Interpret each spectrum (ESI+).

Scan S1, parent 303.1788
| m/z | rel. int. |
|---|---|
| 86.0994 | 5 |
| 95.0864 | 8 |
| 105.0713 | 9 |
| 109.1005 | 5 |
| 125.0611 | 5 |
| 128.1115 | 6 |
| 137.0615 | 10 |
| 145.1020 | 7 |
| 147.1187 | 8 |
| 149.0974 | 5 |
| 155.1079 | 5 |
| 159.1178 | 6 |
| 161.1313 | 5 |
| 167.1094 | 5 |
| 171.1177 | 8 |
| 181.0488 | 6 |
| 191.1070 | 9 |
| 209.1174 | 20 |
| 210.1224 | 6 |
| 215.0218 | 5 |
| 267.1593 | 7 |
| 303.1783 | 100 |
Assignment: C13H28NaO6+; most likely C13H28O6 as [M+Na]+. No structure assigned. Another ion of the same compound would help confirm this. Estimated probability 0.71. Eluted at 210 s.
Fragment ions: 303.1783 precursor; 159.1178 C12H15+; 155.1079 C9H15O2+; 149.0974 C10H13O+; 147.1187 C11H15+; 145.1020 C11H13+; 137.0615 C8H9O2+; 125.0611 C7H9O2+; 105.0713 C8H9+; 95.0864 C7H11+

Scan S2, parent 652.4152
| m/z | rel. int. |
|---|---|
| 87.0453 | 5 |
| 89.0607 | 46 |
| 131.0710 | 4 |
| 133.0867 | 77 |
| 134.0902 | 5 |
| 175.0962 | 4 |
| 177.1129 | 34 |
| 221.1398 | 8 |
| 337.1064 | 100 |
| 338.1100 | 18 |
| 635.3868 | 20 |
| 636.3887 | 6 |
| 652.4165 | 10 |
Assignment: The ion is C28H62NO15+. Likely class: Organooxygen compounds. Estimated probability 0.98. Eluted at 208 s.
Fragment ions: 652.4165 precursor; 635.3868 C28H59O15+ (loss of NH3); 221.1398 C10H21O5+; 177.1129 C8H17O4+; 175.0962 C8H15O4+; 133.0867 C6H13O3+; 131.0710 C6H11O3+; 89.0607 C4H9O2+; 87.0453 C4H7O2+

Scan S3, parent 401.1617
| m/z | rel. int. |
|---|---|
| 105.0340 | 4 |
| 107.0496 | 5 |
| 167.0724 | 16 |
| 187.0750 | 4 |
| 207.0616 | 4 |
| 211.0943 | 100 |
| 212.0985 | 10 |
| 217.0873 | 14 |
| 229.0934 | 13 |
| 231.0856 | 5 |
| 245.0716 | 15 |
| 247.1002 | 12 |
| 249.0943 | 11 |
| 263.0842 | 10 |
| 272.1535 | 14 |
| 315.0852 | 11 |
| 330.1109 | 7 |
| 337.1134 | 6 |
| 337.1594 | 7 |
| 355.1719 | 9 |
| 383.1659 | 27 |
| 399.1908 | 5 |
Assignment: Best ion formula, uncertain: C22H25O7+. Much of the strong signal is not assigned to this ion. Eluted at 211 s.

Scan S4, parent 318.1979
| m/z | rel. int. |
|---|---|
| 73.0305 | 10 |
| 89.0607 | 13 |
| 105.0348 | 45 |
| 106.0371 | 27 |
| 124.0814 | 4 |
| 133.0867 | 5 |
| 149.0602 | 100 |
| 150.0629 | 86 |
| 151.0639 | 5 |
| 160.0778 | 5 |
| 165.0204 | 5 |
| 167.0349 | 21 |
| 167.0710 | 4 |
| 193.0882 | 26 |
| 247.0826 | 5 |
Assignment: By mass alone: 89.0607 C4H9O2+, 73.0305 C3H5O2+. Eluted at 208 s.

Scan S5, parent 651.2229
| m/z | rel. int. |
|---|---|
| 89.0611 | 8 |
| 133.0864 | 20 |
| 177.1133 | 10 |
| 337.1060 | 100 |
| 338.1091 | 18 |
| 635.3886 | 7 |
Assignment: Best ion formula, uncertain: C36H36NaO10+. Estimated probability 0.83. Eluted at 207 s.

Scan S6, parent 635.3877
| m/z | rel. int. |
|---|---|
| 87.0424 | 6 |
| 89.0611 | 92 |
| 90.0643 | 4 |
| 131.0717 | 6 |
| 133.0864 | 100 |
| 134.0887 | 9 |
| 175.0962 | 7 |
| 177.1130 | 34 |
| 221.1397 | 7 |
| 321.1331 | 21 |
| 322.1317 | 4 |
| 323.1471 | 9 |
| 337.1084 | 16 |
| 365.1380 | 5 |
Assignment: Likely HO-PEG14-OH, OCCOCCOCCOCCOCCOCCOCCOCCOCCOCCOCCOCCOCCOCCO (C28H58O15, [M+H]+). Likely class: Organooxygen compounds. Estimated probability 0.80. Eluted at 208 s.
Chance of each structure for C28H58O15 [M+H]+: 0.80 HO-PEG14-OH, OCCOCCOCCOCCOCCOCCOCCOCCOCCOCCOCCOCCOCCOCCO; 0.20 none of these
Fragment ions: 321.1331 C17H21O6+; 221.1397 C10H21O5+; 177.1130 C8H17O4+; 175.0962 C8H15O4+; 133.0864 C6H13O3+; 131.0717 C6H11O3+; 89.0611 C4H9O2+

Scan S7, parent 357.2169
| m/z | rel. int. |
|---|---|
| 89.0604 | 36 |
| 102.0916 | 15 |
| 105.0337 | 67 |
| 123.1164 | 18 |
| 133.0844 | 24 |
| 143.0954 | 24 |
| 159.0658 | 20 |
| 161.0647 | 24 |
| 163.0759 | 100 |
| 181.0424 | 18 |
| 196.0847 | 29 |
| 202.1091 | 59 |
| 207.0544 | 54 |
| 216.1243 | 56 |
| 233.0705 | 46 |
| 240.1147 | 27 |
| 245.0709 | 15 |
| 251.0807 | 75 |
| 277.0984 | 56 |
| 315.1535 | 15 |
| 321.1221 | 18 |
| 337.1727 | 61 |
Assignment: By mass alone: 89.0604 C4H9O2+. Eluted at 212 s.

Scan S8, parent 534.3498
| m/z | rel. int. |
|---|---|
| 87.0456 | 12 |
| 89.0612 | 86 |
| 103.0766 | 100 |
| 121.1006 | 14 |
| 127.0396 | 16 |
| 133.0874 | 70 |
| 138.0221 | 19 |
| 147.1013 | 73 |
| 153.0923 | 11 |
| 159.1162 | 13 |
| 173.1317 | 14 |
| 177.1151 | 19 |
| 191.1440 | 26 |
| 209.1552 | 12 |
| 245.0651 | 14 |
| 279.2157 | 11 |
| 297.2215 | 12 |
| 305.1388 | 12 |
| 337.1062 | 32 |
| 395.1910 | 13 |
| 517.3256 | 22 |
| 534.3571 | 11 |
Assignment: Best ion formula, uncertain: C23H52NO12+. Likely class: Organooxygen compounds. Estimated probability 0.68. Eluted at 210 s.
Chance of each structure for C23H48O12 [M+NH4]+: 0.30 COCCOCCOCCOCCOCCOCCOCCOCCOCCOCCOCCO; 0.05 OCCCOCCOCCOCCOCCOCCOCCOCCOCCOCCOCCO; 0.65 none of these
Fragment ions: 517.3256 C23H49O12+ (loss of NH3); 279.2157 C14H31O5+; 245.0651 C10H13O7+; 209.1552 C13H21O2+; 191.1440 C13H19O+; 173.1317 C13H17+; 159.1162 C12H15+; 153.0923 C9H13O2+; 147.1013 C7H15O3+; 133.0874 C6H13O3+; 127.0396 C6H7O3+; 121.1006 C9H13+; 103.0766 C5H11O2+; 89.0612 C4H9O2+; 87.0456 C4H7O2+

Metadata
Organism: Homo sapiens
Mass spectrometer: maXis
Preparation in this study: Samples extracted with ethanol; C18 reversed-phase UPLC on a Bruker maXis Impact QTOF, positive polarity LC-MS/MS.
Sample: method: C18 RP-UPLC maXis Impact positive mode; clinical group: healthy late preterm infant; material: feces
